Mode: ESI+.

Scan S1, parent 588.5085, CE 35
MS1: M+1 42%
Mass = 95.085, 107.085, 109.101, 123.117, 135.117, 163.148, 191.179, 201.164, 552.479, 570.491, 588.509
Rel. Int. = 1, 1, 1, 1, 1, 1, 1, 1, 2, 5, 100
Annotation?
Tentative composition C36H66N3O3+. A better scan would help confirm this. tR 430 s.

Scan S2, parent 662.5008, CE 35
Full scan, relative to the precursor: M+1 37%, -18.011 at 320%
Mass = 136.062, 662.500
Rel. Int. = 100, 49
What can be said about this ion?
Tentative composition C40H64N5O3+. tR 431 s.
Annotated peaks: 662.500 precursor; 136.062 C5H6N5+

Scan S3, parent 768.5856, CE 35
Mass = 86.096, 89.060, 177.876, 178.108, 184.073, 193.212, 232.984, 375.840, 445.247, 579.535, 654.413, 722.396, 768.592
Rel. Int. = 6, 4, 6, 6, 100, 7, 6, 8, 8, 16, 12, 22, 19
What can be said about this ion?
Likely formula C44H82NO7P ([M+H]+, ion C44H83NO7P+). tR 431 s.
Annotated peaks: 768.592 precursor; 579.535 C37H71O4+; 232.984 C7H6O7P+; 184.073 C5H15NO4P+; 178.108 C7H16NO4+; 86.096 C5H12N+

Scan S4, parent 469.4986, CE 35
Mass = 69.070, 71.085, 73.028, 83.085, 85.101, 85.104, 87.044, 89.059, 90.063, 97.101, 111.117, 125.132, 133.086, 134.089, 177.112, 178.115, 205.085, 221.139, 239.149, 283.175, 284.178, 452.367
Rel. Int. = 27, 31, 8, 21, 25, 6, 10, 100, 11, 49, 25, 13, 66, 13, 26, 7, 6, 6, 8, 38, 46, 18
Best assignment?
Likely formula C31H64O2 ([M+H]+, ion C31H65O2+). Class: Fatty Acyls. A better scan would help confirm this. The spectrum may be mixed. tR 431 s.
Ranked candidates for C31H64O2 [M+H]+: hentriacontane-1,16-diol, CCCCCCCCCCCCCCCC(O)CCCCCCCCCCCCCCCO (0.06); OCCCCCCCCCCCCCCCCCCCCCCCCCCCCCCCO (in silico) (0.05); none of these (0.89)
Annotated peaks: 125.132 C9H17+; 111.117 C8H15+; 97.101 C7H13+; 85.101 C6H13+; 83.085 C6H11+; 71.085 C5H11+; 69.070 C5H9+

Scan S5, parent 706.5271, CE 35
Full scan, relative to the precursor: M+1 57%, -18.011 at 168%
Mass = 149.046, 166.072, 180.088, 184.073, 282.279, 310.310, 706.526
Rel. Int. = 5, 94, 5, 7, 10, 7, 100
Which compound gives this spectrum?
Small ions: 166.072 C6H8N5O+, 149.046 C6H5N4O+. tR 431 s.

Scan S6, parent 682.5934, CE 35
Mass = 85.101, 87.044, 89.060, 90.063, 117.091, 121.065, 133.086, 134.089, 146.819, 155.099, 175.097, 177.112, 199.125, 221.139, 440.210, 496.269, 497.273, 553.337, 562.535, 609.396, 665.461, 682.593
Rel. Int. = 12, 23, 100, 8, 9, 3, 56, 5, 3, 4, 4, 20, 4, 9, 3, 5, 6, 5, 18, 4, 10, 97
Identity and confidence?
Small ions: 117.091 C6H13O2+, 89.060 C4H9O2+, 87.044 C4H7O2+, 85.101 C6H13+. Commonly read as 89.060 (polyethylene glycol unit), though other structures fit. The spectrum may be mixed. tR 431 s.

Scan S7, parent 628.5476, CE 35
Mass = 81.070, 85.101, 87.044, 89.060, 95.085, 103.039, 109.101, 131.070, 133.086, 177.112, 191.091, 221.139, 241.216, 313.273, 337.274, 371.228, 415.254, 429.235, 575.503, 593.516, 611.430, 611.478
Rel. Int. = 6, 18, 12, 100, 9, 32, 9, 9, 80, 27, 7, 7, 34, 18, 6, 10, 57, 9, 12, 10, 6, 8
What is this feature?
Small ions: 131.070 C6H11O3+, 109.101 C8H13+, 103.039 C4H7O3+, 95.085 C7H11+, 89.060 C4H9O2+, 87.044 C4H7O2+, 85.101 C6H13+, 81.070 C6H9+. Commonly read as 89.060 (polyethylene glycol unit), though other structures fit. The spectrum may be mixed. tR 432 s.

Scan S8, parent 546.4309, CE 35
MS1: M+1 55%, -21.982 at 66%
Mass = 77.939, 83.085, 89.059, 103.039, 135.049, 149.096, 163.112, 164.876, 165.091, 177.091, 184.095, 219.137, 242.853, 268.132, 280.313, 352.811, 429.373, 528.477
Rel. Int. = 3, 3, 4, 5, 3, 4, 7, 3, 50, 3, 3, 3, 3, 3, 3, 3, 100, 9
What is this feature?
Tentative composition C37H56NO2+. tR 433 s.
Annotated peaks: 429.373 C29H49O2+; 165.091 C10H13O2+; 163.112 C11H15O+

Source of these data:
Species: Homo sapiens
Acquired on: Obitrap ID-X Tribrid
Clinical group: deceased body donor
Decomposition stage: Skeletonised
Method: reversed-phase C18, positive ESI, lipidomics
Time: 834 days post-mortem
Material: tibial bone
Study: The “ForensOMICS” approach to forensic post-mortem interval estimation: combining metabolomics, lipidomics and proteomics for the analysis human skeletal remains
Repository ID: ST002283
